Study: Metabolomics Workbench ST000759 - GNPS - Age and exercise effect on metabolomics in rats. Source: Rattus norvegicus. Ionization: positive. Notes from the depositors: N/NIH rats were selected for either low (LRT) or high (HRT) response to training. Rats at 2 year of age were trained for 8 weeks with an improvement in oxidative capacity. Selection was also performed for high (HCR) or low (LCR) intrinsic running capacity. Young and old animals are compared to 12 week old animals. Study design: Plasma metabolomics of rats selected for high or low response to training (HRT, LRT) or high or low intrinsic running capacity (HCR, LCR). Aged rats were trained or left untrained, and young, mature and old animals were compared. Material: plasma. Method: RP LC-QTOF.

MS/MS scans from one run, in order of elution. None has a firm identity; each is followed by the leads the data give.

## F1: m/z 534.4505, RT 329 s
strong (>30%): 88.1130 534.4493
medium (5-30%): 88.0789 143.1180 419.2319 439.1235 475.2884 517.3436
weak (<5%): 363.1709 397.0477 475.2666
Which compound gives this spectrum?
Ranked ion formulas (unconfirmed): C33H60NO4+ (score 0.14, explains 28%). Fragments with one fitting formula: 143.1180 C7H15N2O+, 88.1130 C5H14N+.

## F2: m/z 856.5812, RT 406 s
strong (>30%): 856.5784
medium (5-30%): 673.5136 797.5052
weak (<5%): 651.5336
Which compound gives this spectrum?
Ion C48H84NNaO8P+, likely [M+Na]+ of C48H84NO8P; structure open. Likely class: Glycerophospholipids. Confidence 0.88.
Peaks:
- 856.5784 precursor
- 797.5052 C45H75NaO8P+ (loss of C3H9N)

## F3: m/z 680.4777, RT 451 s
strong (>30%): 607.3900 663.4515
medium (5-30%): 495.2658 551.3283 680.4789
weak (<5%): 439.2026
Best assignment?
[M+NH4]+ of C42H63O4P, probably Tris(2,4-di-tert-butylphenyl)phosphate, CC(C)(C)c1ccc(OP(=O)(Oc2ccc(C(C)(C)C)cc2C(C)(C)C)Oc2ccc(C(C)(C)C)cc2C(C)(C)C)c(C(C)(C)C)c1. Likely class: Organic phosphoric acids and derivatives. Confidence 0.73.
Peaks:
- 680.4789 precursor
- 663.4515 C42H64O4P+ (loss of NH3)
- 607.3900 C38H56O4P+ (loss of C4H11N)
- 551.3283 C34H48O4P+ (loss of C8H19N)
- 495.2658 C30H40O4P+ (loss of C12H27N)
- 439.2026 C26H32O4P+
Chance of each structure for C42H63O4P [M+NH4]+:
- 0.73 Tris(2,4-di-tert-butylphenyl)phosphate, CC(C)(C)c1ccc(OP(=O)(Oc2ccc(C(C)(C)C)cc2C(C)(C)C)Oc2ccc(C(C)(C)C)cc2C(C)(C)C)c(C(C)(C)C)c1
- 0.04 tris(3,5-ditert-butylphenyl) phosphate, CC(C)(C)c1cc(OP(=O)(Oc2cc(C(C)(C)C)cc(C(C)(C)C)c2)Oc2cc(C(C)(C)C)cc(C(C)(C)C)c2)cc(C(C)(C)C)c1
- 0.23 other

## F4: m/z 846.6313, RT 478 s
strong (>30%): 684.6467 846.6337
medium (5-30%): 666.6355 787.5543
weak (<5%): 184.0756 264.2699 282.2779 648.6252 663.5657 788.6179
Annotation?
Best ion formula, uncertain: C48H90NNaO7P+.

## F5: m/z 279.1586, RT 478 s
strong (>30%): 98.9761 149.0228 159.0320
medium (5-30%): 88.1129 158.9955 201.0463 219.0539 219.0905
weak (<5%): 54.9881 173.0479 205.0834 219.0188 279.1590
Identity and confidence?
Probably not a sample metabolite as such: calcium adduct ion, CaC10H27N2O4+. Confidence 0.73.

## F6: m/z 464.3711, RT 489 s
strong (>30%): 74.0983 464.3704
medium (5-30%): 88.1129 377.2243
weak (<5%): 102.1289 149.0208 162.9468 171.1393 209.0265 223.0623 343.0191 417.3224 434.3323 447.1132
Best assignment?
Best ion formula, uncertain: C28H50NO4+. A better scan would help confirm this.

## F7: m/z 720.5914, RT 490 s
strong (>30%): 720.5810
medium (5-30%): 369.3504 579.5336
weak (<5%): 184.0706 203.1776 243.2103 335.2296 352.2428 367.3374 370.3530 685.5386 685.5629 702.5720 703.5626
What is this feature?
[M+NH4]+ of C47H74O4; best candidate, uncertain: CCCCCC(O)C=CC1C(=O)C=CC1CC=CCCCC(=O)OC1CCC2(C)C(=CCC3C2CCC2(C)C(C(C)CCCC(C)C)CCC32)C1. Likely class: Steroids and steroid derivatives. Confidence 0.69.
Peaks:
- 703.5626 C47H75O4+ (loss of NH3)
- 579.5336 C37H71O4+ (loss of C10H7N)
- 369.3504 C27H45+
- 367.3374 C27H43+
- 243.2103 C18H27+
Chance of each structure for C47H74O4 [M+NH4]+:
- 0.69 CCCCCC(O)C=CC1C(=O)C=CC1CC=CCCCC(=O)OC1CCC2(C)C(=CCC3C2CCC2(C)C(C(C)CCCC(C)C)CCC32)C1
- 0.31 other

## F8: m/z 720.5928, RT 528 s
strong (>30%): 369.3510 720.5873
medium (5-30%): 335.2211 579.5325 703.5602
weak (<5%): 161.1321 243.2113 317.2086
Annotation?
[M+NH4]+ of C47H74O4; best candidate, uncertain: CCCCCC(O)C=CC1C(=O)C=CC1CC=CCCCC(=O)OC1CCC2(C)C(=CCC3C2CCC2(C)C(C(C)CCCC(C)C)CCC32)C1. Likely class: Steroids and steroid derivatives. Confidence 0.62.
Peaks:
- 720.5873 precursor
- 579.5325 C37H71O4+ (loss of C10H7N)
- 369.3510 C27H45+
- 335.2211 C20H31O4+
Chance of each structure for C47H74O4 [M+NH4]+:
- 0.62 CCCCCC(O)C=CC1C(=O)C=CC1CC=CCCCC(=O)OC1CCC2(C)C(=CCC3C2CCC2(C)C(C(C)CCCC(C)C)CCC32)C1
- 0.38 other

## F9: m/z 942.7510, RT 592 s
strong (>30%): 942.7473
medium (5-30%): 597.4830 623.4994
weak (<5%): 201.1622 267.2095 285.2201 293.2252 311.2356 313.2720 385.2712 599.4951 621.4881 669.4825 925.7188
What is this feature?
Ion formula C61H100NO6+; adduct and structure open.

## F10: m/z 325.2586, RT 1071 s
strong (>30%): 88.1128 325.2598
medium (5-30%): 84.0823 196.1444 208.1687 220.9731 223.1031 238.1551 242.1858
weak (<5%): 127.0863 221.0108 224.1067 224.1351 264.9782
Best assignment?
Ranked ion formulas (unconfirmed): C17H33N4O2+ (score 0.14, explains 51%). Fragments with one fitting formula: 88.1128 C5H14N+.

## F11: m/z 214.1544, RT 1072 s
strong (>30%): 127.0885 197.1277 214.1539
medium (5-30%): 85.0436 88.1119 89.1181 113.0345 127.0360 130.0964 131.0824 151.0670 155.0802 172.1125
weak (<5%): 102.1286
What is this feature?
Best ion formula, uncertain: C10H20N3O2+. This spectrum alone may not be enough to confirm it. Confidence 0.76.
Peaks:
- 214.1539 precursor
- 197.1277 C10H17N2O2+ (loss of NH3)
- 131.0824 C5H11N2O2+ (loss of C5H9N)
- 130.0964 C5H12N3O+ (loss of C5H8O)
- 113.0345 C4H5N2O2+ (loss of C6H15N)
- 102.1286 C6H16N+ (loss of C4H4N2O2)
- 88.1119 C5H14N+ (loss of C5H6N2O2)

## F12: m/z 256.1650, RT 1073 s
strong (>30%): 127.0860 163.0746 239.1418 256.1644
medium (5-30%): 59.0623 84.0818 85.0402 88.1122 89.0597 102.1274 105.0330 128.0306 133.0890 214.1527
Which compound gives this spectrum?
Best ion formula, uncertain: C12H22N3O3+.

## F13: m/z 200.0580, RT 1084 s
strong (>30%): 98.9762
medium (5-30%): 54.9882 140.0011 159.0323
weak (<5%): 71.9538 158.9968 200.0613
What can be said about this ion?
Probably not a sample metabolite as such: calcium adduct ion, CaC7H14NO3+. Confidence 0.58.

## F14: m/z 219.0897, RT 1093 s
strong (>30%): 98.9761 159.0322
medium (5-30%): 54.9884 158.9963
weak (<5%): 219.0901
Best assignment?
Reads as metal adduct ion. Confidence 0.71.
